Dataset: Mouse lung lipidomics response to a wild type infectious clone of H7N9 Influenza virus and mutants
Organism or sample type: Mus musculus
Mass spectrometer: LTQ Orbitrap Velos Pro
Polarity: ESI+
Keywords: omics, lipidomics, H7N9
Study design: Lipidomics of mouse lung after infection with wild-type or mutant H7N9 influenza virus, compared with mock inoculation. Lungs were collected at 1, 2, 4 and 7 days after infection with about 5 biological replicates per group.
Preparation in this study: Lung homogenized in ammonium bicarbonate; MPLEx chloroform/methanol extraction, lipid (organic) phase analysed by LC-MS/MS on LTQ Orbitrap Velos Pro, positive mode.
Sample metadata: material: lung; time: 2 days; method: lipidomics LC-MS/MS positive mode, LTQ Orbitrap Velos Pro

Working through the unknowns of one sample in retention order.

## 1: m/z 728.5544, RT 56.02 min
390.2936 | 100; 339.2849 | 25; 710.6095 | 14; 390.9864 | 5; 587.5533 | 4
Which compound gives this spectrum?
Ion formula probably C41H79NO7P+. A better scan would help confirm this.

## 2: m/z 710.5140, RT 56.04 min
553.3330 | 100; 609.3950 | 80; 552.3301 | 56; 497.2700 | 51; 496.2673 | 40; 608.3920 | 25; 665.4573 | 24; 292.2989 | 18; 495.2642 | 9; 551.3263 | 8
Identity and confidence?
Neutral losses: C2H7N to 665.4573. Candidate ion formulas, none certain: C40H72NO9+ (87% of fragment height). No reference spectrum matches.

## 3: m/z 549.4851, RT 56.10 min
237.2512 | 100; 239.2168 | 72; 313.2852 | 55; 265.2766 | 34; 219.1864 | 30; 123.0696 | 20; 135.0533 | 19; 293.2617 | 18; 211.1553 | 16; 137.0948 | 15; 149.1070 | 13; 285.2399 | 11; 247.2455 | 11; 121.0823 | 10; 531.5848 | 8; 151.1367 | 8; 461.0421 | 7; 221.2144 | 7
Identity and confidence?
Ion formula C35H65O4+; adduct and structure open. A better scan would help confirm this. Some main peaks are unassigned, so the spectrum may be mixed.

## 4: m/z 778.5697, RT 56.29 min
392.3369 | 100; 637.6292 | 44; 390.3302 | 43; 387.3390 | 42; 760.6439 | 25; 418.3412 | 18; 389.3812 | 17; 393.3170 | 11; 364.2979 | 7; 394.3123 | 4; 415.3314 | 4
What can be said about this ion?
Ion formula C45H81NO7P+; adduct and structure open. A better scan would help confirm this.

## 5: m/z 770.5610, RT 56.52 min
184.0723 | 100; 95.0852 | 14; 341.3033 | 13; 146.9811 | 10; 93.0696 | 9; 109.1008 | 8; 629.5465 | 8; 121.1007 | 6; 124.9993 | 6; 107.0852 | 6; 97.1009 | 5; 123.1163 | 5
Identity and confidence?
Ion formula probably C43H81NO8P+. A better scan would help confirm this. Confidence 0.76.
Annotated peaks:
- 93.0696: C7H9+
- 95.0852: C7H11+
- 97.1009: C7H13+
- 107.0852: C8H11+
- 109.1008: C8H13+
- 121.1007: C9H13+
- 123.1163: C9H15+
- 124.9993: C2H6O4P+
- 184.0723: C5H15NO4P+
- 341.3033: C21H41O3+
- 629.5465: C41H73O4+

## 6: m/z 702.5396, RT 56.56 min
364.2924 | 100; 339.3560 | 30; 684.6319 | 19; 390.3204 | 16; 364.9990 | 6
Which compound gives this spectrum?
Ion formula C39H77NO7P+; adduct and structure open. A better scan would help confirm this.

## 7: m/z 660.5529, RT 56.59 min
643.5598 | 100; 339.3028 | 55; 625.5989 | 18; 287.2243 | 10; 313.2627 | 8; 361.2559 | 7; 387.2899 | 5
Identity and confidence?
Ion formula probably C41H74NO5+.

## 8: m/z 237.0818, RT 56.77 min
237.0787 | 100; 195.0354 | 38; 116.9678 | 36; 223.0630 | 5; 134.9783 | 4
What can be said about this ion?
Likely calcium adduct ion: CaC8H21O3S+. Confidence 0.93.

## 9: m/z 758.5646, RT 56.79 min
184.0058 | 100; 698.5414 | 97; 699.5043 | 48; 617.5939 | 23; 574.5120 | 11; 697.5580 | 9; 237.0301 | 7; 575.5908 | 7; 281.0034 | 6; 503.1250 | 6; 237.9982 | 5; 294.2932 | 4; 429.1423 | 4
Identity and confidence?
Ion formula probably C42H81NO8P+. A better scan would help confirm this.

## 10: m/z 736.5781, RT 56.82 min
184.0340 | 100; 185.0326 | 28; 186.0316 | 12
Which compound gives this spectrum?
Ion formula probably C40H83NO8P+. A better scan would help confirm this.

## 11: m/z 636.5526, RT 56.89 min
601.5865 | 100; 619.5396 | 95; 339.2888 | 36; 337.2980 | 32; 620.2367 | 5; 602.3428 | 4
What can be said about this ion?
Ion formula C39H74NO5+; adduct and structure open. A better scan would help confirm this. Some main peaks are unassigned, so the spectrum may be mixed.

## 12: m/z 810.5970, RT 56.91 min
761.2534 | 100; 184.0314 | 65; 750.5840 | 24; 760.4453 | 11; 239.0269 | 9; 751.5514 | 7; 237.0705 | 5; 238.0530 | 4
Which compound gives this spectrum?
Ion formula probably C46H85NO8P+.

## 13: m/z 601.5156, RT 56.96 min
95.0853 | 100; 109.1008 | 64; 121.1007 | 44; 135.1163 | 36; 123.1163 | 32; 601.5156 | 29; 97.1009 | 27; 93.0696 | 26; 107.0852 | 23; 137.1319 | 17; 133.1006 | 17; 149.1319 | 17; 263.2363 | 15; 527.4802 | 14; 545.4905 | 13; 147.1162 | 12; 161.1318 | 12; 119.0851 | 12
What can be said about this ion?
Likely formula C39H70O5 ([M+H-H2O]+, ion C39H69O4+). Confidence 0.84.
Annotated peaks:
- 93.0696: C7H9+
- 95.0853: C7H11+
- 97.1009: C7H13+
- 107.0852: C8H11+
- 109.1008: C8H13+
- 119.0851: C9H11+
- 121.1007: C9H13+
- 123.1163: C9H15+
- 133.1006: C10H13+
- 135.1163: C10H15+
- 137.1319: C10H17+
- 147.1162: C11H15+
- 149.1319: C11H17+
- 161.1318: C12H17+
- 263.2363: C18H31O+
- 527.4802: C36H63O2+ (C3H6O2 lost)
- 545.4905: C36H65O3+ (C3H4O lost)
- 601.5156: C39H69O4+ (precursor)

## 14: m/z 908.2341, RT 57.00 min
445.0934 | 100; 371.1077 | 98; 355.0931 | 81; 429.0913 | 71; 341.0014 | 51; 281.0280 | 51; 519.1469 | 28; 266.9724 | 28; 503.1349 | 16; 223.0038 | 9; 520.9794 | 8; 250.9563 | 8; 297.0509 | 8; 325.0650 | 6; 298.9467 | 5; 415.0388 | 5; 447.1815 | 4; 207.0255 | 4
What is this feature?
Reads as siloxane background ion. A better scan would help confirm this. Confidence 0.93.

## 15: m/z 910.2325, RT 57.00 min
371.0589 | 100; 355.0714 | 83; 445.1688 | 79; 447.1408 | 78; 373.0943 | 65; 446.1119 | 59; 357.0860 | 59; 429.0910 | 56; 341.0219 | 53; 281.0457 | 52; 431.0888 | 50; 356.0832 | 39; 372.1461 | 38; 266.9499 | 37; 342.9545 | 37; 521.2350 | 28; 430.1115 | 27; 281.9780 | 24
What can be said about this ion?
Reads as siloxane background ion. A better scan would help confirm this. Confidence 0.93.
